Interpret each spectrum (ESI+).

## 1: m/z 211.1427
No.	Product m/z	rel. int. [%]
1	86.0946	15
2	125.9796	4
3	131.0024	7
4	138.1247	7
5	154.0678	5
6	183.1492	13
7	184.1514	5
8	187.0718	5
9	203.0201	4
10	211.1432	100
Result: Ion formula probably C11H19N2O2+. RT = 5.4 min

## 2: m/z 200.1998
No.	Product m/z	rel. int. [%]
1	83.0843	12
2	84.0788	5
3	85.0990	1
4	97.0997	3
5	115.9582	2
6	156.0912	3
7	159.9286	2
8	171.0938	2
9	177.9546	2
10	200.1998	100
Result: Ion formula probably C12H26NO+. RT = 5.5 min

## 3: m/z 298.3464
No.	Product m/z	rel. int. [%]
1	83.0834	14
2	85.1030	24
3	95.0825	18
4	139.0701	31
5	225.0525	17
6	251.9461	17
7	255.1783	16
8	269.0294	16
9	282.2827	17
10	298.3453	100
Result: Ion formula probably C20H44N+. Some main peaks are unassigned, so the spectrum may be mixed. RT = 5.5 min

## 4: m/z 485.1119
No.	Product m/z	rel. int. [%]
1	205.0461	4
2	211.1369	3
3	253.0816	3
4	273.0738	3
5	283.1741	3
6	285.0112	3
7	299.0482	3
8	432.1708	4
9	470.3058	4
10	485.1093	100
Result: Ion formula probably C23H21F3N2NaO3S+. This ion alone may not settle the call. RT = 5.9 min

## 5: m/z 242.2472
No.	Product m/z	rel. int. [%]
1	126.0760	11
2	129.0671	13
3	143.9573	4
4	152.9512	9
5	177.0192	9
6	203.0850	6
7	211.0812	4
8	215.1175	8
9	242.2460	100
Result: Ion formula probably C15H32NO+. This scan alone may not settle the call. RT = 6.0 min

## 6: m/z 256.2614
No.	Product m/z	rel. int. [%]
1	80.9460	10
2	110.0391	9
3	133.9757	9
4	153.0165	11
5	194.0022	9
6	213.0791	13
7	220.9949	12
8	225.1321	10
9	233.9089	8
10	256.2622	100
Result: Ion formula probably C16H34NO+. This scan alone may not settle the call. RT = 6.2 min

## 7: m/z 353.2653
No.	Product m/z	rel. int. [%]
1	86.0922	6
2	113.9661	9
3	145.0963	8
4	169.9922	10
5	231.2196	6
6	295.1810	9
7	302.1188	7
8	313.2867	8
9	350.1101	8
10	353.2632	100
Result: Composition C19H38NaO4+; not identified further. This ion alone may not settle the call. RT = 6.2 min

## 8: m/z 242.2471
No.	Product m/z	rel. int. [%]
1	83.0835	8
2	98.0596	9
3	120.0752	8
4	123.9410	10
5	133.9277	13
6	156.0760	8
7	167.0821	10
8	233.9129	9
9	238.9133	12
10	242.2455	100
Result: Ion formula probably C15H32NO+. This scan alone may not settle the call. RT = 6.6 min

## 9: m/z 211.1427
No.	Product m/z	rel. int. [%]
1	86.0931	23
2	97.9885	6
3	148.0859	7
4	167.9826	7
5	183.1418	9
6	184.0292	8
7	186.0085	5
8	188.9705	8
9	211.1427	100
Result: Composition C11H19N2O2+; not identified further. This scan alone may not settle the call. RT = 7.1 min

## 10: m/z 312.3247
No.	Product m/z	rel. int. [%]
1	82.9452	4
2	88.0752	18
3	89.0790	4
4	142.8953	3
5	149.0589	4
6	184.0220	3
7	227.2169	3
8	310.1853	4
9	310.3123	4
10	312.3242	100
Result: Ion formula probably C20H42NO+. RT = 7.3 min

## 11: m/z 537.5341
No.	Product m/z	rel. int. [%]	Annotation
1	281.2919	46
2	282.2782	100	C18H36NO+
3	283.2826	23
4	299.3053	60	C18H39N2O+
5	300.3044	22
6	537.5321	42	precursor
Result: [M+H]+ of C34H68N2O2; a weak lead is N-[2-(hexadecanoylamino)ethyl]hexadecanamide, CCCCCCCCCCCCCCCC(=O)NCCNC(=O)CCCCCCCCCCCCCCC or something close to it. Class: Fatty Acyls. This scan alone may not settle the call. Estimated probability 0.63. RT = 7.5 min.
Ranked candidates for C34H68N2O2 [M+H]+: N-[2-(hexadecanoylamino)ethyl]hexadecanamide, CCCCCCCCCCCCCCCC(=O)NCCNC(=O)CCCCCCCCCCCCCCC (0.63); something else (0.37)

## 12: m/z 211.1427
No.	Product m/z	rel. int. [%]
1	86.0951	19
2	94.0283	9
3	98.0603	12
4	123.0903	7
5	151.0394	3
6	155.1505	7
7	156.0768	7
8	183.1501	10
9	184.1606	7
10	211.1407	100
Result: Fragments with one fitting formula: 98.0603 C5H8NO+, 86.0951 C5H12N+. RT = 7.6 min

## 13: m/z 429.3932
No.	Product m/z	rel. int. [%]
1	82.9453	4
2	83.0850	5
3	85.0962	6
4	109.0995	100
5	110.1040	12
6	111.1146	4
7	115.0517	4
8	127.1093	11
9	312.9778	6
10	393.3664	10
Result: Ion formula probably C26H53O4+. This ion alone may not settle the call. Some main peaks are unassigned, so the spectrum may be mixed. RT = 7.7 min

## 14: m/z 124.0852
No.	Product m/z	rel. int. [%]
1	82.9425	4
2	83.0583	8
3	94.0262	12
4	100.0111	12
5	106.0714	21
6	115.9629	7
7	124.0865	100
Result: Ion formula probably C6H10N3+. RT = 7.7 min

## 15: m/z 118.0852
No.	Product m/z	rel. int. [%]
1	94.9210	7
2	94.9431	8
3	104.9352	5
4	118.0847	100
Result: Composition C5H12NO2+; not identified further. This scan alone may not settle the call. RT = 8.0 min

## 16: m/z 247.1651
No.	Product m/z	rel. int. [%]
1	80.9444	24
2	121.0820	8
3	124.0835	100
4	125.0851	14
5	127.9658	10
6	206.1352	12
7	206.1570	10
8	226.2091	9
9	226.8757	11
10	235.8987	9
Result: Ion formula probably C12H19N6+. This scan alone may not settle the call. Some main peaks are unassigned, so the spectrum may be mixed. RT = 8.6 min

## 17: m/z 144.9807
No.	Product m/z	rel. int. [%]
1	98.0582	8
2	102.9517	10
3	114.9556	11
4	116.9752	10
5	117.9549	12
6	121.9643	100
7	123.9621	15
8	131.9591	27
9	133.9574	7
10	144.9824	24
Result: Likely inorganic or metal-containing ion. Estimated probability 0.80. RT = 8.7 min

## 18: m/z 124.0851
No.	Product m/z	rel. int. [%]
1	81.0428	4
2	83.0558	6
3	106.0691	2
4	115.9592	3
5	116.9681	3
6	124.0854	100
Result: Ion formula probably C4H11N3Na+. This scan alone may not settle the call. RT = 8.8 min

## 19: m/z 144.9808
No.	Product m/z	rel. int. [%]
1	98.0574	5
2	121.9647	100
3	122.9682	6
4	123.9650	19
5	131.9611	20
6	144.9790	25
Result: Likely inorganic or metal-containing ion. Estimated probability 0.80. RT = 9.2 min

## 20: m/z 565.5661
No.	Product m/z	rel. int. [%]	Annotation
1	281.2940	34	C18H37N2+
2	282.2775	90	C18H36NO+
3	283.2812	16
4	299.3050	56	C18H39N2O+
5	309.3257	29	C20H41N2+
6	310.3086	91	C20H40NO+
7	311.3150	14
8	327.3347	43	C20H43N2O+
9	328.3407	17
10	565.5651	100	precursor
Result: Likely N-[2-(hexadecanoylamino)ethyl]octadecanamide, CCCCCCCCCCCCCCCCCC(=O)NCCNC(=O)CCCCCCCCCCCCCCC or a close isomer (C36H72N2O2, [M+H]+). Estimated probability 0.73. RT = 9.5 min.
Ranked candidates for C36H72N2O2 [M+H]+: N-[2-(hexadecanoylamino)ethyl]octadecanamide, CCCCCCCCCCCCCCCCCC(=O)NCCNC(=O)CCCCCCCCCCCCCCC (0.73); something else (0.27)

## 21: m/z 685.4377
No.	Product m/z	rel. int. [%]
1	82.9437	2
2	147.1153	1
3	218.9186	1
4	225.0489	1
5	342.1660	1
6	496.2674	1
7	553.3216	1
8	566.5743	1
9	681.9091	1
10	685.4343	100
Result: Ion formula probably C42H63NaO4P+. This scan alone may not settle the call. RT = 9.5 min

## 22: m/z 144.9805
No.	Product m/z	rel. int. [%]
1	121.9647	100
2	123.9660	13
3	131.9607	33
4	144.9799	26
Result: Likely inorganic or metal-containing ion. Estimated probability 0.80. RT = 9.7 min

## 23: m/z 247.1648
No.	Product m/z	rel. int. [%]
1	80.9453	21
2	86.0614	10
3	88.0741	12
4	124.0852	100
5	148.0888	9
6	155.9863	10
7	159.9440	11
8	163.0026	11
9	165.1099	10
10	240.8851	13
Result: Ion formula probably C11H23N2O4+. RT = 9.7 min

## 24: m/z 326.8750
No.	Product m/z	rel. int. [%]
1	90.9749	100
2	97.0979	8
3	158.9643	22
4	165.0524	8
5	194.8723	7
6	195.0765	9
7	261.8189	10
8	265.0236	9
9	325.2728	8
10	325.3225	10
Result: Probably not a sample metabolite as such: salt cluster ion, C2H4O4Cl2F3Na3K+. This scan alone may not settle the call. Estimated probability 0.94. RT = 9.8 min

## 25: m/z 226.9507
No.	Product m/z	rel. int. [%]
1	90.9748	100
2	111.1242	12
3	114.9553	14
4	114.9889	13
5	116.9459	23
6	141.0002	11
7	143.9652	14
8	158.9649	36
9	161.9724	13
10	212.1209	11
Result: Ion formula probably C5H7O4S3+. This scan alone may not settle the call. Some main peaks are unassigned, so the spectrum may be mixed. RT = 9.8 min

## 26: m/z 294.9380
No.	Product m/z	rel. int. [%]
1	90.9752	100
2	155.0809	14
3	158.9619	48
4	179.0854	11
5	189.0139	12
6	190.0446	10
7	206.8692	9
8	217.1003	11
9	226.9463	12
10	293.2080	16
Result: Ion formula probably C6H8NaO6S3+. This ion alone may not settle the call. Some main peaks are unassigned, so the spectrum may be mixed. RT = 9.9 min

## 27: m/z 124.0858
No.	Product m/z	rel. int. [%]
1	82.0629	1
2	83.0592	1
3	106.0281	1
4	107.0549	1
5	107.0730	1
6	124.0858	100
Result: Ion formula probably C6H10N3+. This spectrum alone may not be enough to confirm it. RT = 10.0 min

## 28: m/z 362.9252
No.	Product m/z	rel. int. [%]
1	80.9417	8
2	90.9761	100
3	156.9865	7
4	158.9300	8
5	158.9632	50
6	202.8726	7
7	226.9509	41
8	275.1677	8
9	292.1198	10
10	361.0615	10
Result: Likely inorganic or metal-containing ion. Estimated probability 0.80. RT = 10.0 min

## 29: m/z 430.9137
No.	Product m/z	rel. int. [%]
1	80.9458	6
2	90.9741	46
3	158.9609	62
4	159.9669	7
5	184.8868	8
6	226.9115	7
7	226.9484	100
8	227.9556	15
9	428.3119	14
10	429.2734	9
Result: Likely inorganic or metal-containing ion. Estimated probability 0.80. RT = 10.0 min

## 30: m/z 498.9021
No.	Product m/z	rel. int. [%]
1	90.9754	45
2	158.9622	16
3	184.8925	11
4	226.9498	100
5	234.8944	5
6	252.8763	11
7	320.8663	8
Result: Probably not a sample metabolite as such: salt cluster ion, C7H3O10F6Na6+. Estimated probability 0.96. RT = 10.0 min

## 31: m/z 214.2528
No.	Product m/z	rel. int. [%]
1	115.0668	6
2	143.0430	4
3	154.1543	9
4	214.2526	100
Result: Composition C14H32N+; not identified further. RT = 10.0 min

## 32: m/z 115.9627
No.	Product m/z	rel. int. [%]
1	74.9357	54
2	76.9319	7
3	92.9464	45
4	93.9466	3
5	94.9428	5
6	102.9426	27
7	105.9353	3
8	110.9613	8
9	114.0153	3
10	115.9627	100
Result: Likely inorganic or metal-containing ion. This scan alone may not settle the call. Estimated probability 0.74. RT = 10.0 min

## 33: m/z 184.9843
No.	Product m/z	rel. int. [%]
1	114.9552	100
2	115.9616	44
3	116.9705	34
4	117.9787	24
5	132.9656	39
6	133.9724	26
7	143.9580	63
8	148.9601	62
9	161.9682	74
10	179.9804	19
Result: Likely inorganic or metal-containing ion. Estimated probability 0.80. RT = 10.0 min

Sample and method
Source given for the study: Homo sapiens
MS platform: maXis
Study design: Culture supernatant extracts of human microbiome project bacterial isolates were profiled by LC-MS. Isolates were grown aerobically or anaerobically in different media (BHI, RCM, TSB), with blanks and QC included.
Extract: SPE, 100% methanol elution
Medium: reinforced clostridial medium
Setting: anaerobic
Method: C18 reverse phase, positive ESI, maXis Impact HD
Strain: Propionibacterium acnes HL059PA2
Material: culture supernatant
Project: HMP cultures full set
Keywords: bacteria, cultures, gut
